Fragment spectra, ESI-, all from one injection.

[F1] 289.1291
(59.0138, 999) [C2H3O2-]
(60.0172, 94)
(113.0607, 96) [C6H9O2-]
(166.0437, 84)
(228.9778, 77)
(289.1296, 201) [C13H21O7- (precursor)]
Assignment: Tentative composition C13H21O7-. Estimated probability 0.80. The spectrum may be mixed. Eluted at 851 s. Collision energy 30.

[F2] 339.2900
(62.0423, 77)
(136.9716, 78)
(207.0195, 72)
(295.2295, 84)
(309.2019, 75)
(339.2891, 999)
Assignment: Tentative composition C21H39O3-. The spectrum may be mixed. Eluted at 852 s. Collision energy 30.

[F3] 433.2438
(59.0139, 999) [C2H3O2-]
(243.8712, 284)
(244.9770, 282)
(394.0465, 309)
Assignment: Tentative composition C21H37O9-. A better scan would help confirm this. Estimated probability 0.82. The spectrum may be mixed. Eluted at 851 s. Collision energy 30.

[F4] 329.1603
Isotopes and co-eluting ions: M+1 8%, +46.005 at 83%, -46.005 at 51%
(59.0138, 999) [C2H3O2-]
(87.0090, 235) [C3H3O3-]
(143.0709, 336) [C7H11O3-]
(329.1618, 560) [C16H25O7- (precursor)]
Assignment: Tentative composition C16H25O7-. A better scan would help confirm this. Estimated probability 0.87. Eluted at 852 s. Collision energy 30.

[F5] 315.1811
(59.0138, 999) [C2H3O2-]
(72.9863, 131)
(87.0091, 215) [C3H3O3-]
(177.1380, 128)
(270.8170, 127)
(315.1828, 269) [C16H27O6- (precursor)]
Assignment: Tentative composition C16H27O6-. Estimated probability 0.86. The spectrum may be mixed. Eluted at 852 s. Collision energy 30.

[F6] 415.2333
(59.0137, 999) [C2H3O2-]
(78.9608, 171)
(87.0091, 276) [C3H3O3-]
(103.9398, 170)
(180.0015, 167)
(289.2763, 170)
(415.2332, 189) [C21H35O8- (precursor)]
Assignment: Tentative composition C21H35O8-. Estimated probability 0.73. The spectrum may be mixed. Eluted at 852 s. Collision energy 30.

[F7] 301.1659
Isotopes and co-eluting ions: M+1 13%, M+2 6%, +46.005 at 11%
(59.0138, 142) [C2H3O2-]
(87.0090, 25) [C3H3O3-]
(217.0712, 139) [C9H13O6- (C6H12 lost)]
(219.8749, 26)
(285.1357, 69)
(301.1659, 999) [C15H25O6- (precursor)]
Assignment: Composition C15H25O6-; not identified further. A better scan would help confirm this. Estimated probability 0.97. Eluted at 851 s. Collision energy 30.

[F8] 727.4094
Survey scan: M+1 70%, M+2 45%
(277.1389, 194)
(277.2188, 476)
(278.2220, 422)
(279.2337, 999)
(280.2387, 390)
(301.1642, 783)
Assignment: Formula: undetermined. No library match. Eluted at 852 s. Collision energy 30.

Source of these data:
Mass spectrometer: Thermo Orbitrap ID-X Tribrid
Study design: Lipidomics of C. elegans comparing wild type, osm-8 null mutants and osm-8; ptr-23 double mutants grown under isotonic conditions. The study asks how skin-expressed osm-8 and ptr-23 alter lysosomal lipids such as BMP.
Method: negative mode lipidomics, C18
Run type: pooled QC
This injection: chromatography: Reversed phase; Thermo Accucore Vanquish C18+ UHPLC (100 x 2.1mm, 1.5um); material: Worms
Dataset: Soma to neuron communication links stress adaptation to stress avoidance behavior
